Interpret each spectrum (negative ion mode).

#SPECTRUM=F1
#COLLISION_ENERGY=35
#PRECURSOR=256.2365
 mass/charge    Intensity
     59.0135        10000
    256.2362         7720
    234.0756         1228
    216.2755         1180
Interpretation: C16H31O2-; most likely C16H32O2 as [M-H]-. No structure assigned. The selected precursor is its M+1 isotope peak. Retention time: 9.6 min.

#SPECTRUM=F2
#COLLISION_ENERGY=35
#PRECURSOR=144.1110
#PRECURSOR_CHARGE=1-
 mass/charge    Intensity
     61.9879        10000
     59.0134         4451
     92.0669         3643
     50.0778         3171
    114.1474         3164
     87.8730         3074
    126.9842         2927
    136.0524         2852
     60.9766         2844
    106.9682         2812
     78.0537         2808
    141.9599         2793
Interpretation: Ion formula probably C8H15O2-. The selected precursor is its M+1 isotope peak. Retention time: 9.5 min.

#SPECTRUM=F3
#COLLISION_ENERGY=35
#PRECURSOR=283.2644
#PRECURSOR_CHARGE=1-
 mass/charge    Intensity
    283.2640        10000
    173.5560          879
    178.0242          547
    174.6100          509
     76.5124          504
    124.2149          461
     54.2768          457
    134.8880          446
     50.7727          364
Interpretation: Ion formula probably C18H35O2-. This scan alone may not settle the call. Retention time: 9.6 min.

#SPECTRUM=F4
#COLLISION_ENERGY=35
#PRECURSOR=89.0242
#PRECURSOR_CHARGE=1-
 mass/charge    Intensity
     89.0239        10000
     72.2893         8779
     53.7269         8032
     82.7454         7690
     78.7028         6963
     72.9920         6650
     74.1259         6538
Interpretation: Ion formula probably C3H5O3-. This scan alone may not settle the call. Much of the strong signal is not assigned to this ion. Retention time: 9.6 min.

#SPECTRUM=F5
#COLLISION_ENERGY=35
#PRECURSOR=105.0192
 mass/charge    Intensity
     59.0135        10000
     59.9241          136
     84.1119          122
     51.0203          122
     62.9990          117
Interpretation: Ion formula probably C3H5O4-. Retention time: 9.6 min.
Peak formulas, by exact mass: 59.0135 C2H3O2- (CH2O2 lost)

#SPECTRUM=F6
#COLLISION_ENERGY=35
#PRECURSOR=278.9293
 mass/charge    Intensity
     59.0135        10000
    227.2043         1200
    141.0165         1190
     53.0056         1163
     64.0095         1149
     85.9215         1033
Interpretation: Likely salt cluster ion: C4H6O8ClNaK-. This scan alone may not settle the call. Retention time: 9.5 min.

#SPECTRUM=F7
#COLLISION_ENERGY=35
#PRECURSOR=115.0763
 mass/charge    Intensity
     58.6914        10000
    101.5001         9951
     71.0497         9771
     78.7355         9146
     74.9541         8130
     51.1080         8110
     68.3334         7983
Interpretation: The ion is C6H11O2-. This scan alone may not settle the call. Much of the strong signal is not assigned to this ion. The spectrum may be mixed. Retention time: 9.5 min.

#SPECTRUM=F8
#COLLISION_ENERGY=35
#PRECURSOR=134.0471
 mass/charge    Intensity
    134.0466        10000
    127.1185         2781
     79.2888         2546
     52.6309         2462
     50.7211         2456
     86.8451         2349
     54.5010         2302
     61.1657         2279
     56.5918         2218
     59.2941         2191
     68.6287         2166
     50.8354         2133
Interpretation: Ion formula probably C5H4N5-. This scan alone may not settle the call. Much of the strong signal is not assigned to this ion. Retention time: 9.4 min.

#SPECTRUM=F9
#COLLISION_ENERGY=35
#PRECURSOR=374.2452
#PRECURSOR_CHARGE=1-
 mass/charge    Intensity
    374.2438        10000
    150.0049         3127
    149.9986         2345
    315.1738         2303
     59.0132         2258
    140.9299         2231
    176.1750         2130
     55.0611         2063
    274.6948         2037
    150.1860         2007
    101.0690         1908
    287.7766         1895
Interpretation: Ion formula probably C21H32N3O3-. This ion alone may not settle the call. Much of the strong signal is not assigned to this ion. Retention time: 9.4 min.

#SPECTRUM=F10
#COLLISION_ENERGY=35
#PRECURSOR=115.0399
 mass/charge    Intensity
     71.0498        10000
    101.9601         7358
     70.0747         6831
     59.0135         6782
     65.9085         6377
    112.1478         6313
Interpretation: The ion is C5H7O3-. This scan alone may not settle the call. Much of the strong signal is not assigned to this ion. The spectrum may be mixed. Retention time: 9.4 min.

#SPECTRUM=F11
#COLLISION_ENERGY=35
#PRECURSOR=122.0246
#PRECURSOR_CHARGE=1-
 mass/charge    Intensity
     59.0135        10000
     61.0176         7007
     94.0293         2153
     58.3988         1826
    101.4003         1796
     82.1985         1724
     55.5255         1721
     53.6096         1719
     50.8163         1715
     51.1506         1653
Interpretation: C6H4NO2-; most likely C6H5NO2 as [M-H]-. No structure assigned. Retention time: 9.4 min.

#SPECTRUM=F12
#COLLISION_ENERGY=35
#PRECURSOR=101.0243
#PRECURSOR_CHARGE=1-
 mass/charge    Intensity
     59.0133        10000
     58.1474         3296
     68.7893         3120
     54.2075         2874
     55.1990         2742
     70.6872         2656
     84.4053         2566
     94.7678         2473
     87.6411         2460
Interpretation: The ion is C4H5O3-. This scan alone may not settle the call. Much of the strong signal is not assigned to this ion. Retention time: 9.6 min.

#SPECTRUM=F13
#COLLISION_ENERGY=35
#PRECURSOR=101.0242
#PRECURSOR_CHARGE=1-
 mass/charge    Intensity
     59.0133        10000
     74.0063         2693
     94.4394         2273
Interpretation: The ion is C4H5O3-. This scan alone may not settle the call. Retention time: 9.4 min.
Peak formulas, by exact mass: 59.0133 C2H3O2- (C2H2O lost)

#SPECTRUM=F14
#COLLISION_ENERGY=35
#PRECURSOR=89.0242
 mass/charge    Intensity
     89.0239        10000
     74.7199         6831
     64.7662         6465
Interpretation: Ion formula probably C3H5O3-. This scan alone may not settle the call. Much of the strong signal is not assigned to this ion. Retention time: 9.5 min.

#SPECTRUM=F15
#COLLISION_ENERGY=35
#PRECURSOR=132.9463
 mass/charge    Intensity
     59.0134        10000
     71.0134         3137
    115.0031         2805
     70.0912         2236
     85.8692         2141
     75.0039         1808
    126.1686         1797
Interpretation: Unknown. Retention time: 9.6 min.

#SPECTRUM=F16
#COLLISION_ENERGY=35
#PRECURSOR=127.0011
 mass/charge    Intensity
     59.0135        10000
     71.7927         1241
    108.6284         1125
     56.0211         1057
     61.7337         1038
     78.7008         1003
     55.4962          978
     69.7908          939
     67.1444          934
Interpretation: C3H4NaO4-; most likely C3H6O4 as [M+Na-2H]-. No structure assigned. This ion alone may not settle the call. Retention time: 9.5 min.
Peak formulas, by exact mass: 59.0135 C2H3O2- (CHNaO2 lost)

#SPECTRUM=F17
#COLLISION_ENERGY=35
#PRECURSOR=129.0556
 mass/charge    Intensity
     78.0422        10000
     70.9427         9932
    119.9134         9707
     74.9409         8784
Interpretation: Ion formula probably C6H9O3-. This scan alone may not settle the call. Much of the strong signal is not assigned to this ion. Retention time: 9.4 min.

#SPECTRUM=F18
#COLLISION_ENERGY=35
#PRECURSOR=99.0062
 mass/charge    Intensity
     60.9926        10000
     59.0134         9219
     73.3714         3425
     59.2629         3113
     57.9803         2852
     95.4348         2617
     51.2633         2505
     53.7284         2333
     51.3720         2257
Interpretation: Likely salt cluster ion: C2H4O3Na-. This scan alone may not settle the call. The spectrum may be mixed. Retention time: 9.4 min.

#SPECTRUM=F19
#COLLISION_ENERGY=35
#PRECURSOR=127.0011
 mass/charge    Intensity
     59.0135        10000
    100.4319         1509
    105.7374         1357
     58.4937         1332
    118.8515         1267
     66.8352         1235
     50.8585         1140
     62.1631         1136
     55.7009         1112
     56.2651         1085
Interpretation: Ion formula probably C3H4NaO4-. This ion alone may not settle the call. Much of the strong signal is not assigned to this ion. Retention time: 9.5 min.

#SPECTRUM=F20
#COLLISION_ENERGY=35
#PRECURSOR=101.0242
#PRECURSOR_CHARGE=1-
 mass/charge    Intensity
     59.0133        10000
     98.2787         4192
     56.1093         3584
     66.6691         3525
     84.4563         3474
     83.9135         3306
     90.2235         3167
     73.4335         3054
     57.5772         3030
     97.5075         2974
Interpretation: Ion formula probably C4H5O3-. This scan alone may not settle the call. Much of the strong signal is not assigned to this ion. Retention time: 9.5 min.

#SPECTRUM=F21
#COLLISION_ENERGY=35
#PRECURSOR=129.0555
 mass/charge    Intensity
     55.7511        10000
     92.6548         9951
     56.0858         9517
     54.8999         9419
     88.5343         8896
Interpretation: Ion formula probably C6H9O3-. This scan alone may not settle the call. Much of the strong signal is not assigned to this ion. Retention time: 9.5 min.

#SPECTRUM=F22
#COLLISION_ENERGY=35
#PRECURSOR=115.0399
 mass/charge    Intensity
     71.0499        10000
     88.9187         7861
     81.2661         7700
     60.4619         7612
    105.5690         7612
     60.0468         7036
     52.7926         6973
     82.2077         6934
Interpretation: The ion is C5H7O3-. This scan alone may not settle the call. Much of the strong signal is not assigned to this ion. The spectrum may be mixed. Retention time: 9.5 min.

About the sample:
Sample origin: Vibrio cholerae
Mass spectrometer: Thermo Fusion Orbitrap
Study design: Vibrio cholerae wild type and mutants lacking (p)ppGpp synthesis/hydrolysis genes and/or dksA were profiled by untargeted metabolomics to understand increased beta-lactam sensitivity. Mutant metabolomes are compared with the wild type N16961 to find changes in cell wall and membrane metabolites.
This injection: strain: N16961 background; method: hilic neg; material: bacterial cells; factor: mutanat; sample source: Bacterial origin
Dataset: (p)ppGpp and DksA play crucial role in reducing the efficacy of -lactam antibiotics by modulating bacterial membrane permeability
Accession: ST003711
